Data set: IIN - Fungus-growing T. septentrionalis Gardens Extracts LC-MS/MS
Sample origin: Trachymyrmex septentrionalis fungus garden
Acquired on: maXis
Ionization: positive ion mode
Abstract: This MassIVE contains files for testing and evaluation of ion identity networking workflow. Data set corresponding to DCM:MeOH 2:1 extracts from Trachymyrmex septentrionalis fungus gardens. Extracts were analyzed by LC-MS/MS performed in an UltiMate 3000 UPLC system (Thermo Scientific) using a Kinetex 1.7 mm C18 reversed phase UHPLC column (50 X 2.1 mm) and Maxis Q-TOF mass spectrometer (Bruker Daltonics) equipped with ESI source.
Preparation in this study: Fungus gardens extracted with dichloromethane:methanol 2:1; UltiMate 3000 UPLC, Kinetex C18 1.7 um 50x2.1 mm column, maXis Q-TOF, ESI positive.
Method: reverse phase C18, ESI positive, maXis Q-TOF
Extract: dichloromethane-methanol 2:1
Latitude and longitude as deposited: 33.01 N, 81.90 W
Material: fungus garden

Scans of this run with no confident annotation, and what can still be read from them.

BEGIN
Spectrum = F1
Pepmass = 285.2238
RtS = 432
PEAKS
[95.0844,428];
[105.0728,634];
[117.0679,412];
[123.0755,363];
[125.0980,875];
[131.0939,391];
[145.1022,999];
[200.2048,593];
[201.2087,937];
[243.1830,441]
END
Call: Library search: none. No formula scored well. Small ions: 145.1022 C11H13+.

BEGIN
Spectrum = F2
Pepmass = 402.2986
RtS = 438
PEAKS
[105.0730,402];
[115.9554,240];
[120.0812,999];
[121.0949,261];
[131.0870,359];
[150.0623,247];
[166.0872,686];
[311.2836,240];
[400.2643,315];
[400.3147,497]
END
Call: Best ion formula, uncertain: C25H40NO3+. Much of the strong signal is not assigned to this ion.

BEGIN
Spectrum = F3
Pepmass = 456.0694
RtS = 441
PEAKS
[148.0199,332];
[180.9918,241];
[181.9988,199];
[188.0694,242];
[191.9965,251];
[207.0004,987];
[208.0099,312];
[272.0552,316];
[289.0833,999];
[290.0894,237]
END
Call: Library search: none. Ranked ion formulas (unconfirmed): C17H18N3O10S+ 0.19.

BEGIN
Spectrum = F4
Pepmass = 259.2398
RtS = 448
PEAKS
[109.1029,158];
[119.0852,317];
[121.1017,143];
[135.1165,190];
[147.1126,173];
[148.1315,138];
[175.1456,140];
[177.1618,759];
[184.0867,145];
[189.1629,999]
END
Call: The ion is C19H31+. A better scan would help confirm this. Much of the strong signal is not assigned to this ion.

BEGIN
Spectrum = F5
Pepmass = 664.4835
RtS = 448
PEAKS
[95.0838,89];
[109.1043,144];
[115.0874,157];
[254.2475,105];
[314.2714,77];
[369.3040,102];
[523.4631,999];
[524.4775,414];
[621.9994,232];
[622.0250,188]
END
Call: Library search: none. No formula scored well. Mass differences fit C2H8NO4P to 523.4631. Small ions: 115.0874 C5H11N2O+.

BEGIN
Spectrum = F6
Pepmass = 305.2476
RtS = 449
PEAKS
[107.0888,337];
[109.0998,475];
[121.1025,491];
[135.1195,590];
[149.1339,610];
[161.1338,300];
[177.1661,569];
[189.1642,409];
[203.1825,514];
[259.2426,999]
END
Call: The ion is C20H33O2+.

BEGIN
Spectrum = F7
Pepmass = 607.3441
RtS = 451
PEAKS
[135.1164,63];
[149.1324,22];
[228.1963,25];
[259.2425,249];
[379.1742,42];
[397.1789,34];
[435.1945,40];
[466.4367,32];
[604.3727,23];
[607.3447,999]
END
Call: Best ion formula, uncertain: C31H52NaO10+.
Peak assignments: m/z 135.1164 C10H15+; m/z 149.1324 C11H17+; m/z 259.2425 C19H31+; m/z 607.3447 C31H52NaO10+ precursor

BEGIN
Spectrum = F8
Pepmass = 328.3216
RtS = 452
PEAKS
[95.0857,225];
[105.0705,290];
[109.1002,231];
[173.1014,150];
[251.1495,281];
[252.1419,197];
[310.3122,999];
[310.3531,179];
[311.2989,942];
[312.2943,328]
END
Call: Tentatively NAE 18:0, CCCCCCCCCCCCCCCCCC(=O)NCCO or a related isomer (C20H41NO2, [M+H]+).

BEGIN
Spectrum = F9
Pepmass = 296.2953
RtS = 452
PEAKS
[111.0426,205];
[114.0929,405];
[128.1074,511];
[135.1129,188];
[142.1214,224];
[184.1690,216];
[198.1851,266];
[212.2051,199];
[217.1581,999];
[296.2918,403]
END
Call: Best ion formula, uncertain: C19H38NO+. Much of the strong signal is not assigned to this ion.

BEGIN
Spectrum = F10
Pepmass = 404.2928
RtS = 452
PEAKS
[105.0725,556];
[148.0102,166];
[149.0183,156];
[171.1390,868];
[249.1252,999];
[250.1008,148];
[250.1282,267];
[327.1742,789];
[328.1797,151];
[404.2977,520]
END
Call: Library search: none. No formula scored well. Small ions: 171.1390 C10H19O2+.

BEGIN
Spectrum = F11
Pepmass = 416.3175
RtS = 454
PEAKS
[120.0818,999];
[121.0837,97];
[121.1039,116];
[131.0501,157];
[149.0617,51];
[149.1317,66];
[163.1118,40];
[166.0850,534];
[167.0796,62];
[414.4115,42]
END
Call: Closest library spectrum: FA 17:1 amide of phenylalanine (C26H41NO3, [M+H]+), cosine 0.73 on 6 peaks; too weak to name it. Ranked ion formulas (unconfirmed): C23H46NO3S+ 0.28. Small ions: 120.0818 C8H10N+. Commonly read as 120.0818 (phenylalanine immonium), though other structures fit.

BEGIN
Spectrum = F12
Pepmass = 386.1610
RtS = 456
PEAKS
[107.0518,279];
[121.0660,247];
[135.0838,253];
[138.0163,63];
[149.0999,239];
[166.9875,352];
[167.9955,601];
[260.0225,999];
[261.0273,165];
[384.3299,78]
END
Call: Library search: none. Ranked ion formulas (unconfirmed): C18H28NO6S+ 0.09. Small ions: 121.0660 C8H9O+.

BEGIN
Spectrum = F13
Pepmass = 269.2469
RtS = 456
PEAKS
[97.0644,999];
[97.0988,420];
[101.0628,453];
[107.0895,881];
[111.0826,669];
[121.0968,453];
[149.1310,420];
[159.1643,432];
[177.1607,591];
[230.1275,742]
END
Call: Best ion formula, uncertain: C17H33O2+. Much of the strong signal is not assigned to this ion.

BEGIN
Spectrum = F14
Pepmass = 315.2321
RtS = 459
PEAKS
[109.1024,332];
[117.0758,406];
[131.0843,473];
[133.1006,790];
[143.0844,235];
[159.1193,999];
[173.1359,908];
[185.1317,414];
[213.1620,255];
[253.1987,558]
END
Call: Likely formula C21H30O2 ([M+H]+, ion C21H31O2+). Much of the strong signal is not assigned to this ion.

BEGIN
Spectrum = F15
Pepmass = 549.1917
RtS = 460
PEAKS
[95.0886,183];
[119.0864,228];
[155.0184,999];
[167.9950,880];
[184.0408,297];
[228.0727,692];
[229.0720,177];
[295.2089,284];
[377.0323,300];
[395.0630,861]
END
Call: Likely formula C27H36N2O4S3 ([M+H]+, ion C27H37N2O4S3+). A better scan would help confirm this.
Peak assignments: m/z 119.0864 C9H11+; m/z 155.0184 C4H11O2S2+; m/z 228.0727 C7H18NO3S2+; m/z 229.0720 C11H17OS2+; m/z 295.2089 C18H31OS+; m/z 377.0323 C18H17O3S3+
